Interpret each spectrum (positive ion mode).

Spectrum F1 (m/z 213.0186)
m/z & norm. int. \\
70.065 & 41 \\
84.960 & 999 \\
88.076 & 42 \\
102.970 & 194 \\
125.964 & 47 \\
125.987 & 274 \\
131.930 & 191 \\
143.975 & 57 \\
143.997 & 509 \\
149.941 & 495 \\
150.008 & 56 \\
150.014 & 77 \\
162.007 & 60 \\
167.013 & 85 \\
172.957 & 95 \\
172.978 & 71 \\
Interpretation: Likely inorganic or metal-containing ion. Retention 82 s.

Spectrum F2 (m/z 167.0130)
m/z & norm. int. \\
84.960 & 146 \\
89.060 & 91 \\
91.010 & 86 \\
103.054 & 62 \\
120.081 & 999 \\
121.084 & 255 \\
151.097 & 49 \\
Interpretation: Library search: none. No formula scored well. Retention 83 s.

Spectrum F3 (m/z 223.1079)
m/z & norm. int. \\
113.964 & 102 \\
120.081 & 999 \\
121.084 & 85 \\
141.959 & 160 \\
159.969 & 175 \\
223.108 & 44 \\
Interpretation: [M+H]+ of C11H14N2O3; probably Glycyl-phenylalanine, NCC(=O)NC(Cc1ccccc1)C(=O)O or a near isomer. Likely class: Carboxylic acids and derivatives. Retention 83 s.
Peak formulas, by exact mass: 120.081 C8H10N+; 223.108 C11H15N2O3+ (precursor)
Ranked candidates for C11H14N2O3 [M+H]+: 90% Glycyl-phenylalanine, NCC(=O)NC(Cc1ccccc1)C(=O)O; 10% none of these

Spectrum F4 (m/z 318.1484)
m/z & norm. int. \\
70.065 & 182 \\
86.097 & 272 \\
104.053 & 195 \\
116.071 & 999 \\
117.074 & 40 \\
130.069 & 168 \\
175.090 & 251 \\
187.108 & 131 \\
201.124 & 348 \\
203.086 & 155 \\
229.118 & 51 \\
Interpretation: [M+H]+ of C13H23N3O4S; a weak lead is Met-Ala-Pro, CSCCC(N)C(=O)NC(C)C(=O)N1CCCC1C(=O)O or something close to it. Likely class: Polypeptides. Retention 84 s.
Peak formulas, by exact mass: 70.065 C4H8N+; 86.097 C5H12N+; 104.053 C4H10NS+; 116.071 C5H10NO2+; 130.069 C6H12NS+; 175.090 C7H15N2OS+; 187.108 C8H15N2O3+; 201.124 C9H17N2O3+; 203.086 C8H15N2O2S+; 229.118 C10H17N2O4+
Ranked candidates for C13H23N3O4S [M+H]+: 64% Met-Ala-Pro, CSCCC(N)C(=O)NC(C)C(=O)N1CCCC1C(=O)O; 36% none of these

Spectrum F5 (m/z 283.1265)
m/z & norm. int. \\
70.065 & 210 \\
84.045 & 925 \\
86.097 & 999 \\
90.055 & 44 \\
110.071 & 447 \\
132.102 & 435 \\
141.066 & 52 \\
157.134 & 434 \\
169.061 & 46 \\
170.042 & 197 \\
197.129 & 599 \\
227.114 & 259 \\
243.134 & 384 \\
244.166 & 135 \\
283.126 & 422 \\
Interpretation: Ion formula probably C11H20N2NaO5+. Retention 85 s.
Peak formulas, by exact mass: 70.065 C4H8N+; 84.045 C4H6NO+; 86.097 C5H12N+; 90.055 C3H8NO2+; 132.102 C6H14NO2+; 141.066 C6H9N2O2+; 157.134 C8H17N2O+; 169.061 C7H9N2O3+; 170.042 C5H9NNaO4+; 197.129 C10H17N2O2+; 243.134 C11H19N2O4+; 283.126 C11H20N2NaO5+ (precursor)

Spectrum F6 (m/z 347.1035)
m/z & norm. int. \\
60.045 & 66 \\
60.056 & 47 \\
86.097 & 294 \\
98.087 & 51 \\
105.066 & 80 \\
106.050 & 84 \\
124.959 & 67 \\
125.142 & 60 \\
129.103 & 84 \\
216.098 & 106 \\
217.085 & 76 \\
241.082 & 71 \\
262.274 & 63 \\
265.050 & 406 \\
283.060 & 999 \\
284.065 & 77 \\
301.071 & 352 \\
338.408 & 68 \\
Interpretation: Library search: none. No formula scored well. Fragments with one fitting formula: 129.103 C6H13N2O+, 106.050 C3H8NO3+, 105.066 C3H9N2O2+, 86.097 C5H12N+, 60.045 C2H6NO+. Retention 86 s.

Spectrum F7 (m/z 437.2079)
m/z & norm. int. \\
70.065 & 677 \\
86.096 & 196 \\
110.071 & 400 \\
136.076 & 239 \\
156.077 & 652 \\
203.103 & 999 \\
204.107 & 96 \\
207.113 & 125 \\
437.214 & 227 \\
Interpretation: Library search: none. No formula scored well. Fragments with one fitting formula: 156.077 C6H10N3O2+, 136.076 C8H10NO+, 110.071 C5H8N3+, 86.096 C5H12N+, 70.065 C4H8N+. Retention 89 s.

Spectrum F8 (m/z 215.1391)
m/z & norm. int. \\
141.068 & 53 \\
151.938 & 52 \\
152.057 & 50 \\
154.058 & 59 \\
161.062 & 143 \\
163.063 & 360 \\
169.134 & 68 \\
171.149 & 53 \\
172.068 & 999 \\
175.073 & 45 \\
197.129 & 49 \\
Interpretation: The ion is C10H19N2O3+. A better scan would help confirm this. Much of the strong signal is not assigned to this ion. Retention 92 s.

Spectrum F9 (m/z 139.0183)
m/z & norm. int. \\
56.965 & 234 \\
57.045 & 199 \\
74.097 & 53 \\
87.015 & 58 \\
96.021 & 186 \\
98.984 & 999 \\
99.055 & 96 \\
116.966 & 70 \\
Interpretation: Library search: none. No formula scored well. Fragments with one fitting formula: 57.045 C2H5N2+. Retention 92 s.

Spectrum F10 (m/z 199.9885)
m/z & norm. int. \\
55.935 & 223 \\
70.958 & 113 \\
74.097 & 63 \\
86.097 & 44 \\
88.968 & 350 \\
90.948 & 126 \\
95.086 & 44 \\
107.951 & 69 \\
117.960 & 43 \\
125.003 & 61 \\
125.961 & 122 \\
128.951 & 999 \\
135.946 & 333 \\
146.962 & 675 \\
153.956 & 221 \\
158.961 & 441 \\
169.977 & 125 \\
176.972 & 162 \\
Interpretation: Likely inorganic or metal-containing ion. Retention 95 s.

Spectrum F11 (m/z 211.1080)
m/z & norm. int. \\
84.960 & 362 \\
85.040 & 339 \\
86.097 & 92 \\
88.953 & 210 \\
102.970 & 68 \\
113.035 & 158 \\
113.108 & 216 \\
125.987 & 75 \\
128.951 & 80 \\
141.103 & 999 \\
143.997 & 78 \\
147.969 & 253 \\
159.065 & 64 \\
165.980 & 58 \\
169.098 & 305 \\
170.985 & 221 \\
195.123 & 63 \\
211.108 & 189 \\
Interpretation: The ion is C10H15N2O3+. A better scan would help confirm this. Retention 95 s.
Peak formulas, by exact mass: 85.040 C3H5N2O+; 86.097 C5H12N+; 113.035 C4H5N2O2+; 113.108 C6H13N2+; 141.103 C7H13N2O+; 169.098 C8H13N2O2+; 211.108 C10H15N2O3+ (precursor)

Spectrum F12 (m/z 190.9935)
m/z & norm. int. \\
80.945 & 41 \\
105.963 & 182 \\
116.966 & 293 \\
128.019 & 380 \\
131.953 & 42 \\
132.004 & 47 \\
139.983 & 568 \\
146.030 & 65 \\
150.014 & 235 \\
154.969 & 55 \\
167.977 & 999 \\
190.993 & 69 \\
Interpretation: Likely inorganic or metal-containing ion. Retention 95 s.

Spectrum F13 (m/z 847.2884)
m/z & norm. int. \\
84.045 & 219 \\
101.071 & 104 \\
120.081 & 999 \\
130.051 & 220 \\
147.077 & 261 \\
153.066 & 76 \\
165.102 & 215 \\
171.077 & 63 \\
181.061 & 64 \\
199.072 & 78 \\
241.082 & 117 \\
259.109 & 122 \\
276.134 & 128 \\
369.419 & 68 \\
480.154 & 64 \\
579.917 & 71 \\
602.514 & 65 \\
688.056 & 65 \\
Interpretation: Likely formula C32H47N8O17P ([M+H]+, ion C32H48N8O17P+). Retention 98 s.
Peak formulas, by exact mass: 84.045 C4H6NO+; 101.071 C4H9N2O+; 120.081 C8H10N+; 130.051 C5H8NO3+; 147.077 C5H11N2O3+; 171.077 C7H11N2O3+; 259.109 C14H15N2O3+

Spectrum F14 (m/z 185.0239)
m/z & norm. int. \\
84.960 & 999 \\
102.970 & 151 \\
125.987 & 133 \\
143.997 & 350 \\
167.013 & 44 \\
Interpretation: Reads as calcium adduct ion (CaC5H9N2O3+). Retention 99 s.

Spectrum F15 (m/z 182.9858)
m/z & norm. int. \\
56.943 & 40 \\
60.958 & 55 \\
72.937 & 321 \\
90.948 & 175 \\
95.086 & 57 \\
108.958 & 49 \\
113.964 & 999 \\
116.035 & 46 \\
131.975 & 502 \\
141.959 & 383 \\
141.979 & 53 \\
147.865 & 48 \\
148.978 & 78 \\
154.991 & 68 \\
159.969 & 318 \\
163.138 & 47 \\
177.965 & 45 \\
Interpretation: Likely inorganic or metal-containing ion. Retention 101 s.

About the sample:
Species: Staphylococcus aureus
Instrument: Q Exactive
Preparation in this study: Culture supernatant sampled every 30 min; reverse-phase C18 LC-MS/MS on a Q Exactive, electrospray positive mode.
Strain: USA300
Material: culture supernatant
Time: 150 min
Method: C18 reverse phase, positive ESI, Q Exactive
Medium: cation-adjusted Mueller-Hinton broth
Project: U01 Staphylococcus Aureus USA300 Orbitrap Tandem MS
